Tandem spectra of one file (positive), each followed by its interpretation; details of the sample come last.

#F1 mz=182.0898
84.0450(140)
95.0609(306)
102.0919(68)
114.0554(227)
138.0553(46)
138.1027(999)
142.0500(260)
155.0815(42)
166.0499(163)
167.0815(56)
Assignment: By mass alone: 114.0554 C5H8NO2+, 102.0919 C5H12NO+, 84.0450 C4H6NO+. No confident formula. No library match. Retention 73 s.

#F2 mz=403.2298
70.0659(53) [C4H8N+]
98.0605(47) [C5H8NO+]
118.0866(51) [C5H12NO2+]
139.0979(238) [C6H11N4+]
146.0449(147) [C5H8NO4+]
181.1085(999) [C8H13N4O+]
199.1191(345) [C8H15N4O2+]
205.1185(179) [C8H17N2O4+]
Assignment: Likely formula C16H30N6O6 ([M+H]+, ion C16H31N6O6+). A better scan would help confirm this. (p = 0.88). Retention 78 s.
Structure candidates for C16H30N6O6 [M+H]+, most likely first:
- glutamylvalylarginine, CC(C)C(NC(=O)C(N)CCC(=O)O)C(=O)NC(CCCN=C(N)N)C(=O)O 33%
- other 67%

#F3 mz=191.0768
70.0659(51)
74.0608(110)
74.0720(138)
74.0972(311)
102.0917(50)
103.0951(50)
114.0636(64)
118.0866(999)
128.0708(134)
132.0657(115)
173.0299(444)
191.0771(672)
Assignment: By mass alone: 74.0720 C2H8N3+. No confident formula. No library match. Retention 70 s.

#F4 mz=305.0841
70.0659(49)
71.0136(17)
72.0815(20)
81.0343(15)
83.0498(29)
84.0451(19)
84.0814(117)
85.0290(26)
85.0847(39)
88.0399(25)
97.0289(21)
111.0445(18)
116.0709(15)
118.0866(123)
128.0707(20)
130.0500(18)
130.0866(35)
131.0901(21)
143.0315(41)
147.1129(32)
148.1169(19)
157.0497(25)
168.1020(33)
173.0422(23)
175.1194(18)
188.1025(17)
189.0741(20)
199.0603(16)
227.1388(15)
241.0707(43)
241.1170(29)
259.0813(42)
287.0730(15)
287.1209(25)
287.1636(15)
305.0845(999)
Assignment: Mass differences fit H2O to 287.0730, C5H8O4 to 173.0422, C6H10O5 to 143.0315. By mass alone: 130.0866 C6H12NO2+, 130.0500 C5H8NO3+, 128.0707 C6H10NO2+, 118.0866 C5H12NO2+, 116.0709 C5H10NO2+, 111.0445 C6H7O2+, 97.0289 C5H5O2+, 88.0399 C3H6NO2+, 85.0290 C4H5O2+, 84.0814 C5H10N+, 84.0451 C4H6NO+, 83.0498 C5H7O+, 72.0815 C4H10N+. Commonly read as 84.0814 (lysine or pipecolate immonium), 84.0451 (glutamate or glutamine fragment), though other structures fit. No confident formula. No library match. Retention 76 s.

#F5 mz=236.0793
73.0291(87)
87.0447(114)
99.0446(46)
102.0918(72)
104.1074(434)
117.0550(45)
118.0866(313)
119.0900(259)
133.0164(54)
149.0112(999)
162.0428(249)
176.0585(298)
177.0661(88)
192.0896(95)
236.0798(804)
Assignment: Mass differences fit C2H4O2 to 176.0585. By mass alone: 118.0866 C5H12NO2+, 104.1074 C5H14NO+, 102.0918 C5H12NO+, 87.0447 C4H7O2+, 73.0291 C3H5O2+. Commonly read as 104.1074 (choline), though other structures fit. No confident formula. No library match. Retention 70 s.

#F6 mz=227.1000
74.0971(237) [C4H12N+]
106.0268(531) [C4H5NNaO+]
110.0217(57) [C3H5NNaO2+]
124.0371(48) [C4H7NNaO2+]
140.0683(999) [C5H11NNaO2+]
165.0999(389) [C7H14N2NaO+]
227.1002(256) [C8H16N2NaO4+ (precursor)]
Assignment: Best ion formula, uncertain: C8H16N2NaO4+. (p = 0.51). Retention 72 s.

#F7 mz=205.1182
70.0295(182) [C3H4NO+]
74.0243(129) [C2H4NO2+]
88.0399(47) [C3H6NO2+]
90.0555(214) [C3H8NO2+]
100.0398(85) [C4H6NO2+]
118.0866(64) [C5H12NO2+]
128.0344(75) [C5H6NO3+]
146.0448(999) [C5H8NO4+]
159.0765(188) [C6H11N2O3+]
188.0919(51) [C8H14NO4+]
205.1181(152) [C8H17N2O4+ (precursor)]
Assignment: Best ion formula, uncertain: C8H17N2O4+. (p = 0.88). Retention 75 s.

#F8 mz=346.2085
70.0658(93) [C4H8N+]
118.0865(874) [C5H12NO2+]
128.0708(69) [C6H10NO2+]
170.0808(43) [C8H12NO3+]
170.0928(40) [C7H12N3O2+]
211.1190(47) [C9H15N4O2+]
212.1030(131) [C9H14N3O3+]
229.1295(999) [C9H17N4O3+]
Assignment: Best ion formula, uncertain: C14H28N5O5+. (p = 0.79). Retention 78 s.

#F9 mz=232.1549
70.0658(68) [C4H8N+]
72.0815(999) [C4H10N+]
84.0814(180) [C5H10N+]
86.0971(62) [C5H12N+]
98.0607(50) [C5H8NO+]
118.0866(138) [C5H12NO2+]
126.0915(51) [C7H12NO+]
128.0708(156) [C6H10NO2+]
129.0286(46)
130.0318(54)
130.0865(82) [C6H12NO2+]
137.0599(67) [C8H9O2+]
138.0632(166)
156.0740(93)
170.0812(42) [C8H12NO3+]
Assignment: Best ion formula, uncertain: C11H22NO4+. Likely class: Carboxylic acids and derivatives. (p = 0.89). Retention 80 s.

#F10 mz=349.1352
70.0295(221) [C3H4NO+]
70.0658(376) [C4H8N+]
72.0815(104) [C4H10N+]
74.0607(175) [C3H8NO+]
84.0450(200) [C4H6NO+]
84.0814(125) [C5H10N+]
90.0556(270) [C3H8NO2+]
102.0554(175) [C4H8NO2+]
112.0397(108) [C5H6NO2+]
115.0868(98) [C5H11N2O+]
116.0710(205) [C5H10NO2+]
118.0866(158) [C5H12NO2+]
120.0658(287) [C4H10NO3+]
127.0504(184) [C5H7N2O2+]
129.0661(189) [C5H9N2O2+]
130.0500(185) [C5H8NO3+]
141.0659(120) [C6H9N2O2+]
145.0609(307) [C5H9N2O3+]
147.0765(351) [C5H11N2O3+]
157.0609(167) [C6H9N2O3+]
159.0764(744) [C6H11N2O3+]
169.0603(108) [C7H9N2O3+]
173.0559(389) [C6H9N2O4+]
175.0717(159) [C6H11N2O4+]
175.1191(999) [C6H15N4O2+]
177.0871(202) [C6H13N2O4+]
185.0561(192) [C7H9N2O4+]
203.0518(439) [C3H11N2O8+]
216.0980(175) [C8H14N3O4+]
230.0774(189) [C8H12N3O5+]
231.1457(137) [C9H19N4O3+]
232.1498(263)
242.0771(141) [C9H12N3O5+]
258.1086(224) [C10H16N3O5+]
313.1144(292) [C12H17N4O6+]
331.1282(217)
Assignment: Best ion formula, uncertain: C12H21N4O8+. (p = 0.88). Retention 76 s.

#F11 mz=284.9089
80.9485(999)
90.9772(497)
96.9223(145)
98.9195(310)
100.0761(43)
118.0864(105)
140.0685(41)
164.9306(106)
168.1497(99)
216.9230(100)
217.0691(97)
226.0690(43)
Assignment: Likely inorganic or metal-containing ion. (p = 0.80). Retention 69 s.

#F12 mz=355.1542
74.0972(99) [C4H12N+]
97.0289(356) [C5H5O2+]
136.0619(444) [C5H6N5+]
140.0683(999)
250.0936(486) [C10H12N5O3+]
298.0967(176) [C11H16N5O3S+]
Assignment: Ion formula C14H23N6O3S+; adduct and structure open. (p = 0.97). Retention 71 s.

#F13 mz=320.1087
70.0296(178) [C3H4NO+]
70.0658(146) [C4H8N+]
84.0450(537) [C4H6NO+]
84.0814(999) [C5H10N+]
85.0290(77) [C4H5O2+]
85.0484(240)
99.0555(76) [C4H7N2O+]
101.0601(202) [C5H9O2+]
102.0555(183) [C4H8NO2+]
103.0586(106)
104.0087(188)
118.0870(120) [C5H12NO2+]
118.9719(245)
120.9872(93)
127.0504(162) [C5H7N2O2+]
128.0538(112)
128.0709(135) [C6H10NO2+]
130.0503(210) [C5H8NO3+]
130.0865(255) [C6H12NO2+]
131.0535(144)
145.0613(130) [C5H9N2O3+]
147.1130(240) [C6H15N2O2+]
148.0605(349) [C5H10NO4+]
149.0644(232)
159.0266(161)
171.0475(77)
173.0559(93) [C6H9N2O4+]
192.0867(231) [C7H14NO5+]
193.0905(174)
206.0856(81)
213.0943(76)
239.0859(87)
257.1140(132)
258.0963(181)
259.1007(143)
262.0304(156) [C7H8N3O8+]
Assignment: Likely formula C11H17N3O8 ([M+H]+, ion C11H18N3O8+). (p = 0.72). Retention 79 s.
Structure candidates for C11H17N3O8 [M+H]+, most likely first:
- Asp-Gly-Glu, NC(CC(=O)O)C(=O)NCC(=O)NC(CCC(=O)O)C(=O)O 21%
- Gly-Asp-Glu, NCC(=O)NC(CC(=O)O)C(=O)NC(CCC(=O)O)C(=O)O 5%
- Glutamyl-aspartyl-glycine, NC(CCC(=O)O)C(=O)NC(CC(=O)O)C(=O)NCC(=O)O 5%
- other 69%

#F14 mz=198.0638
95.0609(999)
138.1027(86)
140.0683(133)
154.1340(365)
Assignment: By mass alone: 95.0609 C5H7N2+. No confident formula. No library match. Retention 70 s.

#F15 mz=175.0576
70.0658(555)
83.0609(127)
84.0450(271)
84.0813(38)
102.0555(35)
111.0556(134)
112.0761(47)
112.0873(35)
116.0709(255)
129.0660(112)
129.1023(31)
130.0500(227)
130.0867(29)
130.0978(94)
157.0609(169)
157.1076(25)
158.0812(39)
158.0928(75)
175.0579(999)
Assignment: By mass alone: 130.0500 C5H8NO3+, 129.0660 C5H9N2O2+, 111.0556 C5H7N2O+, 102.0555 C4H8NO2+. No confident formula. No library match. Retention 71 s.

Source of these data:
Organism or sample type: Streptomyces pratensis
MS platform: Q Exactive
Extract: PBS
Genotype: wild type
Medium: SY
Title: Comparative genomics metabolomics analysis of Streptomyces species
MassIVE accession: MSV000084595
